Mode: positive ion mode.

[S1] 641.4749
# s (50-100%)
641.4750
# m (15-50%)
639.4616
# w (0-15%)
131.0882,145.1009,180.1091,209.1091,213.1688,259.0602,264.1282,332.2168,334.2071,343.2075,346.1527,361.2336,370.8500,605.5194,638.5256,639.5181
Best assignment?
Ion formula probably C40H65O6+. A better scan would help confirm this. It comes off at 12.0 min.

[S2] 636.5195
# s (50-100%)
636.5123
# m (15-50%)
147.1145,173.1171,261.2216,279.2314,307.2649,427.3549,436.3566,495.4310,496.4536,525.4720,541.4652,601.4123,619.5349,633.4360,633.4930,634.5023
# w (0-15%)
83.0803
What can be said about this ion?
Ion formula probably C38H70NO6+. It comes off at 12.1 min.

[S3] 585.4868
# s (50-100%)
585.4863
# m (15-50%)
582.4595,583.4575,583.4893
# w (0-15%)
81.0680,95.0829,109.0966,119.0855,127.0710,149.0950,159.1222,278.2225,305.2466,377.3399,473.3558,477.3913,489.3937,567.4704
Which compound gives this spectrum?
Ion formula probably C38H65O4+. It comes off at 12.1 min.

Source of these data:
Organism or sample type: Mus musculus
Mass spectrometer: maXis
Preparation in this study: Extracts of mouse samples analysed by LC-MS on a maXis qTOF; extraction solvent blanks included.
Genotype: Iga knockout
Model: MUP-uPA
Title: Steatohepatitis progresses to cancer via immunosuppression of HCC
